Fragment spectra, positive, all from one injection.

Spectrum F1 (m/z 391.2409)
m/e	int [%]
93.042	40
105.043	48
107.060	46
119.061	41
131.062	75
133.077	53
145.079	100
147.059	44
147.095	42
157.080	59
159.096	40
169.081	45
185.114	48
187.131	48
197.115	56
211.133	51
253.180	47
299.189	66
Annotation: Small ions: 119.061 C7H7N2+, 107.060 C6H7N2+. It comes off at 382 s.

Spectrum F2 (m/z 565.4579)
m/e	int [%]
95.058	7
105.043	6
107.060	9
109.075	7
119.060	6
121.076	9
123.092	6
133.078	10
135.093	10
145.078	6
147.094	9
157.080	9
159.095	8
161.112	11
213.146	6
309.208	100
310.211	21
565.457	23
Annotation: Small ions: 123.092 C7H11N2+, 121.076 C7H9N2+. It comes off at 682 s.

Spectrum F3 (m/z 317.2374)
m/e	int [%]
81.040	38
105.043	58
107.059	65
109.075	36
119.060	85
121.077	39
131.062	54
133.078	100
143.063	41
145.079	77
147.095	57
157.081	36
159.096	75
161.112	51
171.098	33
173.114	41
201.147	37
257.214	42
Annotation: Unknown. It comes off at 379 s.

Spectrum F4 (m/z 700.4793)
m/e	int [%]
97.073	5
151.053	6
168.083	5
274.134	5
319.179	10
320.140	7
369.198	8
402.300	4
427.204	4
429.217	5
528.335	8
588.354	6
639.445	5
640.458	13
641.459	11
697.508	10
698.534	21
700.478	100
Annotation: Neutral losses: C2H4O2 to 640.458. It comes off at 571 s.

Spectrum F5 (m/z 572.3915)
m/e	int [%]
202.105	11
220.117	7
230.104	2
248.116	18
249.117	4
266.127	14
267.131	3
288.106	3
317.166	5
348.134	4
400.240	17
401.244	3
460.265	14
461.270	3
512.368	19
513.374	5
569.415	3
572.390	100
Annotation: Neutral losses: C2H4O2 to 512.368. It comes off at 534 s.

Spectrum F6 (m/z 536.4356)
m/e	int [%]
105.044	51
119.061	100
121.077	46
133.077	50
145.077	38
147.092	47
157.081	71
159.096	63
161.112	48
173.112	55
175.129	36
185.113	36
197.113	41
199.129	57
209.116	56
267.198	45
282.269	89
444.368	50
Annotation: Small ions: 147.092 C9H11N2+, 145.077 C9H9N2+, 119.061 C7H7N2+. It comes off at 594 s.

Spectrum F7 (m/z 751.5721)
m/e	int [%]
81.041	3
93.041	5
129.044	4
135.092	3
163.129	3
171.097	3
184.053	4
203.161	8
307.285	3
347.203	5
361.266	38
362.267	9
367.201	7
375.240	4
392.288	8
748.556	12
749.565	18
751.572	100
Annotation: Small ions: 135.092 C8H11N2+, 129.044 C8H5N2+. It comes off at 644 s.

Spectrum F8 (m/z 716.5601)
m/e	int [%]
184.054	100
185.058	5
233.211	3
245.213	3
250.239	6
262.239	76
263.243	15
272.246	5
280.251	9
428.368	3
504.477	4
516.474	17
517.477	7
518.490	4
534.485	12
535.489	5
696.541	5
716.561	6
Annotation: Best ion formula, uncertain: C40H76NO9+. What was isolated is the M+2 isotope of that ion. It comes off at 541 s.

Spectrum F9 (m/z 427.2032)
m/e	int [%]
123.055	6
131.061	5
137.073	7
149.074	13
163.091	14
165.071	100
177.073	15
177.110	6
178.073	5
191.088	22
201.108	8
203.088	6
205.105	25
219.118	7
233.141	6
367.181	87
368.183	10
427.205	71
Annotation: Neutral losses: C2H4O2 to 367.181. Small ions: 123.055 C6H7N2O+. It comes off at 597 s.

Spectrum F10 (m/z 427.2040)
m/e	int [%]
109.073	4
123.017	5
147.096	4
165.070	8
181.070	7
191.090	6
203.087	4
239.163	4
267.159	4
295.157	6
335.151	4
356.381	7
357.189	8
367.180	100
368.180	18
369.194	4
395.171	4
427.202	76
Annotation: Best ion formula, uncertain: C24H28FN2O4+. It comes off at 703 s.

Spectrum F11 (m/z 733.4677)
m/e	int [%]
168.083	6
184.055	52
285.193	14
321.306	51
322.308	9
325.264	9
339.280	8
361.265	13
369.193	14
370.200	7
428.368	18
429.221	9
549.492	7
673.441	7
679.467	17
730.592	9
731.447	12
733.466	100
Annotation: No annotation. It comes off at 532 s.

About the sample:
Species: Sarcophyton glaucum
Acquired on: maXis
Extract: dichloromethane-methanol (1:1)
Method: C18 reverse phase, ESI positive, maXis
Material: soft coral, dried
Setting: marine, 5-30 m depth
Dataset: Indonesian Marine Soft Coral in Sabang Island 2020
Tags: Diterpenoid, Cembrane, Sabang Island
MassIVE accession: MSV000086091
